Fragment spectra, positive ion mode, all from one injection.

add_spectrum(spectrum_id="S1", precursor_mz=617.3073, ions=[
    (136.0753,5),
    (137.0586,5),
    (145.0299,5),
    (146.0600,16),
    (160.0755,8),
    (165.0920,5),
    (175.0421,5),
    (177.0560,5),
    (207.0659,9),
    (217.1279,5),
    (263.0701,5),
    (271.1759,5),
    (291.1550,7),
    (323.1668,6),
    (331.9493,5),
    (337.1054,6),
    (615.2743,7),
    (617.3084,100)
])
Fragments with one fitting formula: 136.0753 C8H10NO+. Retention 3.1 min.

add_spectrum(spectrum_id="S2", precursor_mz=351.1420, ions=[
    (77.0377,3),
    (98.9721,4),
    (118.0758,3),
    (123.0546,7),
    (125.0670,7),
    (127.0011,11,"C3H4NaO4+"),
    (133.1055,4),
    (161.1342,4),
    (175.1121,3),
    (207.0318,4),
    (221.0393,3),
    (247.0953,5),
    (247.1305,97,"C13H20NaO3+"),
    (248.1373,11),
    (324.0956,3),
    (331.1209,4),
    (349.1402,16),
    (351.1411,100,"C16H24NaO7+ precursor")
])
Ion formula probably C16H24NaO7+. Retention 3.1 min.

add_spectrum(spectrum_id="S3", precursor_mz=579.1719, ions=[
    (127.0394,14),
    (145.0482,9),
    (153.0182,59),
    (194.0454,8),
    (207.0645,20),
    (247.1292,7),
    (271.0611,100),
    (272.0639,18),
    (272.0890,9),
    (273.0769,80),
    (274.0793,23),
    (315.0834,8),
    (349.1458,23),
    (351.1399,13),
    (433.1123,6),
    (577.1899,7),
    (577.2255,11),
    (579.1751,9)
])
The ion is C27H31O14+. Retention 3.1 min.

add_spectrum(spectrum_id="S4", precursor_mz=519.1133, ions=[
    (145.0286,2),
    (177.0558,2),
    (207.0632,3),
    (271.0603,100,"C15H11O5+"),
    (272.0630,15),
    (273.0644,2),
    (359.1160,7),
    (519.1123,14,"C24H23O13+ precursor")
])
Tentatively Malonylgenistin, O=C(O)CC(=O)OCC1OC(Oc2cc(O)c3c(=O)c(-c4ccc(O)cc4)coc3c2)C(O)C(O)C1O or a related isomer (C24H22O13, [M+H]+). Retention 3.2 min.

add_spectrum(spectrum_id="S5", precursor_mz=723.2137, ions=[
    (127.0380,6,"C6H7O3+"),
    (145.0305,7),
    (149.0605,5,"C9H9O2+"),
    (175.0397,8,"C10H7O3+"),
    (177.0558,14),
    (191.0717,12),
    (207.0678,10),
    (209.0802,8,"C11H13O4+"),
    (210.0874,5),
    (229.0865,5,"C14H13O3+"),
    (265.0865,5,"C17H13O3+"),
    (271.0606,100,"C15H11O5+"),
    (272.0636,28),
    (273.0728,5),
    (293.0760,6),
    (325.1084,12),
    (500.1535,7),
    (723.2118,24,"C33H39O18+ precursor")
])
C33H39O18+; most likely C33H38O18 as [M+H]+. No structure assigned. A better scan would help confirm this. Retention 3.2 min.
Possible structures for C33H38O18 [M+H]+ (probability): CC1OC(OC2C(Oc3cc(O)c4c(=O)cc(-c5ccc(O)cc5)oc4c3)OC(COC(=O)CC(C)(O)CC(=O)O)C(O)C2O)C(O)C(O)C1O (30%); other (70%)

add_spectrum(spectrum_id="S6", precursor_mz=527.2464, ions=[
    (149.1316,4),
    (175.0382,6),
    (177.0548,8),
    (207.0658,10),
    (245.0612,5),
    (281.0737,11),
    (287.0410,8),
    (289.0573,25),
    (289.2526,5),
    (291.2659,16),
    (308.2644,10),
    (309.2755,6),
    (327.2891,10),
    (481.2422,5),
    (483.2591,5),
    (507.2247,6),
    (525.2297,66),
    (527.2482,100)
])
Ion formula probably C24H40NaO11+. Retention 3.3 min.

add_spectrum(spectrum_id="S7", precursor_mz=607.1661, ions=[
    (95.0833,6),
    (121.1011,8,"C9H13+"),
    (123.1170,8,"C9H15+"),
    (135.1170,7,"C10H15+"),
    (207.0649,21,"C11H11O4+"),
    (258.0502,11),
    (281.1773,10),
    (286.0466,26,"C15H10O6+•"),
    (289.2516,11),
    (291.2681,7),
    (301.0707,100,"C16H13O6+"),
    (302.0760,18),
    (305.2502,7),
    (307.2656,15),
    (309.2801,6),
    (327.2902,11),
    (369.1167,8,"C17H21O9+"),
    (607.1649,15,"C28H31O15+ precursor")
])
C28H31O15+; most likely C28H30O15 as [M+H]+. No structure assigned. Class: Flavonoids. Retention 3.4 min.

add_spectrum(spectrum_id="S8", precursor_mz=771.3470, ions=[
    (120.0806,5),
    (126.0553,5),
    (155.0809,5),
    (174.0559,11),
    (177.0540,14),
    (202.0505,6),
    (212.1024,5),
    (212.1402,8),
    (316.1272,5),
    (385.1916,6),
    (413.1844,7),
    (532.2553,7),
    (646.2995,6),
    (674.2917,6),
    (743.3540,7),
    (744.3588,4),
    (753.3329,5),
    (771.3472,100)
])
Fragments with one fitting formula: 126.0553 C6H8NO2+, 120.0806 C8H10N+. Retention 3.4 min.

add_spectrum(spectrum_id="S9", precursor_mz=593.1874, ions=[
    (85.0286,6,"C4H5O2+"),
    (137.0598,5,"C8H9O2+"),
    (153.0187,6,"C7H5O4+"),
    (207.0665,11),
    (242.0569,7),
    (270.0524,11,"C15H10O5+•"),
    (285.0763,100,"C16H13O5+"),
    (286.0804,24),
    (287.0919,9,"C16H15O5+"),
    (307.0988,5),
    (308.2660,6),
    (309.1659,6),
    (325.1074,29,"C19H17O5+"),
    (326.1125,5),
    (349.1447,7),
    (447.1309,32),
    (448.1339,6),
    (593.1840,6,"C28H33O14+ precursor")
])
C28H33O14+; most likely C28H32O14 as [M+H]+. No structure assigned. Retention 3.5 min.

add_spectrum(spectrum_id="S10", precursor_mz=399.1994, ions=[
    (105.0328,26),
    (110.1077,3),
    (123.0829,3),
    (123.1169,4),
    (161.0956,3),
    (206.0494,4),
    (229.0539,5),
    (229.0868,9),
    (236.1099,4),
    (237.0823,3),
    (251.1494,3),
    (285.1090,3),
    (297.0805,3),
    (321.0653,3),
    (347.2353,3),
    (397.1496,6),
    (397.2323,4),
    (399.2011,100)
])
Ion formula probably C18H32NaO8+. A better scan would help confirm this. Retention 3.5 min.

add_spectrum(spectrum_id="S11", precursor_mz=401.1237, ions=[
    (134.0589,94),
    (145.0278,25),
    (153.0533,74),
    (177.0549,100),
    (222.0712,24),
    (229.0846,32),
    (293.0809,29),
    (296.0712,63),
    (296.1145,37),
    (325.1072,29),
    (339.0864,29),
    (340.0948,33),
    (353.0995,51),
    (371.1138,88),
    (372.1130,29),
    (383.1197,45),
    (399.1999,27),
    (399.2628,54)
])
Ion formula probably C21H21O8+. Retention 3.7 min.

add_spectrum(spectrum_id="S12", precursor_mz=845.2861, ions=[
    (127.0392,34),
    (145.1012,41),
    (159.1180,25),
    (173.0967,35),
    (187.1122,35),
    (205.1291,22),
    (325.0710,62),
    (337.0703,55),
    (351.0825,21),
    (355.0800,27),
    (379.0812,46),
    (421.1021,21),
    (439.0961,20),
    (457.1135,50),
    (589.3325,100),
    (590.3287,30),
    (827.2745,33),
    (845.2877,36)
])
Precursor loses H2O to 827.2745. Fragments with one fitting formula: 145.1012 C11H13+, 127.0392 C6H7O3+. Retention 3.7 min.

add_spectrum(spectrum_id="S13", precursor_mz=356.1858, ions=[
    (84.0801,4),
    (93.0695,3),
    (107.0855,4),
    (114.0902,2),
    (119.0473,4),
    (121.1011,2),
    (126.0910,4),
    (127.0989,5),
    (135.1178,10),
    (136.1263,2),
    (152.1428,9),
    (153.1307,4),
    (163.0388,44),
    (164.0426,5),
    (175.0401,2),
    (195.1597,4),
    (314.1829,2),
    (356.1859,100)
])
Fragments with one fitting formula: 152.1428 C10H18N+, 126.0910 C7H12NO+, 121.1011 C9H13+, 107.0855 C8H11+, 93.0695 C7H9+. Retention 3.8 min.

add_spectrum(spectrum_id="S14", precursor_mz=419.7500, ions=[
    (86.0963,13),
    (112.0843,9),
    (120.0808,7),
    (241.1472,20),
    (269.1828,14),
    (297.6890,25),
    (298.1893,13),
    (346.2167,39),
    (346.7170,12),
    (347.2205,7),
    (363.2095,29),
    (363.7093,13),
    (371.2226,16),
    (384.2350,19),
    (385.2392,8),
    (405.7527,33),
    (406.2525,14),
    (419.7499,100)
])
Fragments with one fitting formula: 120.0808 C8H10N+, 86.0963 C5H12N+. Retention 3.8 min.

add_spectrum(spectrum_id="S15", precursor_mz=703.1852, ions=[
    (107.0713,6),
    (121.1032,6),
    (123.1036,6),
    (127.0363,6,"C4H8NaO3+"),
    (143.1062,7,"C8H15O2+"),
    (152.0715,7),
    (177.0549,5,"C10H9O3+"),
    (207.0647,16,"C11H11O4+"),
    (223.0747,6,"C15H11O2+"),
    (251.0639,13),
    (309.0727,17,"C16H14NaO5+"),
    (310.0736,6),
    (313.0894,6,"C12H18NaO8+"),
    (333.1457,6,"C20H22NaO3+"),
    (389.1556,9,"C19H26NaO7+"),
    (395.1856,7,"C24H27O5+"),
    (701.3298,7),
    (703.1838,100,"C31H36NaO17+ precursor")
])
Ion formula probably C31H36NaO17+. Retention 3.9 min.

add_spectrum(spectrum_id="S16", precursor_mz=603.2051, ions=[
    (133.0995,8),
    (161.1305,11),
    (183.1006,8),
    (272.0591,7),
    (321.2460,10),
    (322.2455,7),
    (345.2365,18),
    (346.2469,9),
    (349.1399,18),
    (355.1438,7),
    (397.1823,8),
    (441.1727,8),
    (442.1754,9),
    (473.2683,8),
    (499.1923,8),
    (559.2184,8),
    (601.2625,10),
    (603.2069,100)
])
The ion is C28H36NaO13+. Retention 4.1 min.

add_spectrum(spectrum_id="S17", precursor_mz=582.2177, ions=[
    (85.0288,20,"C4H5O2+"),
    (123.0452,21),
    (127.0387,21,"C6H7O3+"),
    (135.1179,35),
    (149.0232,40,"C8H5O3+"),
    (153.0167,25),
    (163.0402,51),
    (194.0457,91,"C9H8NO4+"),
    (207.0693,22),
    (207.1142,17),
    (234.0735,29),
    (271.0619,100),
    (273.0762,35,"C15H13O5+"),
    (297.1487,37,"C19H21O3+"),
    (316.1553,48,"C18H22NO4+"),
    (317.1585,20),
    (334.1624,18),
    (579.1703,25)
])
Ion formula probably C27H36NO13+. Retention 4.1 min.

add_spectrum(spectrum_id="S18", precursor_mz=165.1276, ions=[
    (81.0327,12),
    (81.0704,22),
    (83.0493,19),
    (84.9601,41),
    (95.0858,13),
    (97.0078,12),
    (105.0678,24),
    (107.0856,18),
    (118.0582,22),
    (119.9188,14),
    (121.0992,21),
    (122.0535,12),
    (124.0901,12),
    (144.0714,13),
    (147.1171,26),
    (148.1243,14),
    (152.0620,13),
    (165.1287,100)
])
Precursor loses H2O to 147.1171. Fragments with one fitting formula: 147.1171 C11H15+, 107.0856 C8H11+, 95.0858 C7H11+, 83.0493 C5H7O+, 81.0704 C6H9+. Retention 4.2 min.

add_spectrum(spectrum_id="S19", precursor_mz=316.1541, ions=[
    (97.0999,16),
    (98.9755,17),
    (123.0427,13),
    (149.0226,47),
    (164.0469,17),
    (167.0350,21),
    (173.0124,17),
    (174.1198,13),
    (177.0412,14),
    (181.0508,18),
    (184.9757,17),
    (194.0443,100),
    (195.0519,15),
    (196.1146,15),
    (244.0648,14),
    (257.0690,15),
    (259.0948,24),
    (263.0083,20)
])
Ion formula probably C18H22NO4+. Retention 4.2 min.

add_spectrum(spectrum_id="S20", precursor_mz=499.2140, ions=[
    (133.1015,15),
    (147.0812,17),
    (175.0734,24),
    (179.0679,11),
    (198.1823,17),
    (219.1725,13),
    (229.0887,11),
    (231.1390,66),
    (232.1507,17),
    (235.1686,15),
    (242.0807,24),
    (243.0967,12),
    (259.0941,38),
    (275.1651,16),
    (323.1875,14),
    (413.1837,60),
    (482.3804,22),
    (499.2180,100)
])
Fragments with one fitting formula: 133.1015 C10H13+. Retention 4.2 min.

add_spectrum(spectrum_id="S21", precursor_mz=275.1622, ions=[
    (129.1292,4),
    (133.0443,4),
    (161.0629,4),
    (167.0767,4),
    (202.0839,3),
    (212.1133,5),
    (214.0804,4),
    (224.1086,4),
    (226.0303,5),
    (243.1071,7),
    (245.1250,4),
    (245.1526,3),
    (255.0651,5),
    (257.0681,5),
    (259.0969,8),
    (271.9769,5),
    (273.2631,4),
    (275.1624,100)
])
Precursor loses CH2O to 245.1526. Retention 4.2 min.

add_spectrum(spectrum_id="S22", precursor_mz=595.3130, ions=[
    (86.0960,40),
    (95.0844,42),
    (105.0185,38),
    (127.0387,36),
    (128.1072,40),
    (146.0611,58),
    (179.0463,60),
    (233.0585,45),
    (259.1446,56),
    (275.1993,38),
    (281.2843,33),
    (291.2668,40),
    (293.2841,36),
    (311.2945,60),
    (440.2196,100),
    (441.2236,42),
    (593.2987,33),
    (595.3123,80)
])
Fragments with one fitting formula: 128.1072 C7H14NO+, 127.0387 C6H7O3+, 105.0185 C3H5O4+, 86.0960 C5H12N+. Retention 4.3 min.

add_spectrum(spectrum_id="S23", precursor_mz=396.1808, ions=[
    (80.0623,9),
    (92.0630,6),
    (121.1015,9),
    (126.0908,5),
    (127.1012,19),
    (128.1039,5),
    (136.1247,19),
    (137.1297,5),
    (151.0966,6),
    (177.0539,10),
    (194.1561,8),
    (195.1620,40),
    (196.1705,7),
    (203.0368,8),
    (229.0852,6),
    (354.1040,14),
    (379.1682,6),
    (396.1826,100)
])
Ion formula probably C23H26NO5+. Retention 4.3 min.

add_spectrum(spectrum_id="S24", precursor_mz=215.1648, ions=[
    (81.0697,27,"C6H9+"),
    (83.0855,14,"C6H11+"),
    (85.0657,11,"C5H9O+"),
    (95.0853,46,"C7H11+"),
    (97.0656,9,"C6H9O+"),
    (97.1010,11,"C7H13+"),
    (99.0799,9,"C6H11O+"),
    (105.0686,14),
    (119.0852,32,"C9H11+ (loss of C3H12O3)"),
    (121.1020,10,"C9H13+ (loss of C3H10O3)"),
    (133.1010,19,"C10H13+ (loss of C2H10O3)"),
    (135.1156,15),
    (137.1335,23),
    (161.1325,100,"C12H17+ (loss of 3 H2O)"),
    (162.1367,15),
    (179.1437,90,"C12H19O+ (loss of 2 H2O)"),
    (180.1486,11),
    (197.1542,42,"C12H21O2+ (loss of H2O)")
])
C12H23O3+; most likely C12H22O3 as [M+H]+. No structure assigned. Retention 4.3 min.

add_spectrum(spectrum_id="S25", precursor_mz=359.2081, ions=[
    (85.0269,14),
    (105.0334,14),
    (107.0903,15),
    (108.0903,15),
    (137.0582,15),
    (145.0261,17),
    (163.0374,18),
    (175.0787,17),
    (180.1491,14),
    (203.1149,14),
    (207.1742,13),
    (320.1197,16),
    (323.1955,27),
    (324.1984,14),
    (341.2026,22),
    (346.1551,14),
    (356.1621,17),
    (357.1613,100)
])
Unknown. Retention 4.4 min.

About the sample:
Organism: Citrus sinensis
MS platform: maXis 4G
Preparation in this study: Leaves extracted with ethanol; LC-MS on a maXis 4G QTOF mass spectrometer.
Sample metadata: material: leaf; method: maXis 4G LC-MS; extract: ethanol
Project: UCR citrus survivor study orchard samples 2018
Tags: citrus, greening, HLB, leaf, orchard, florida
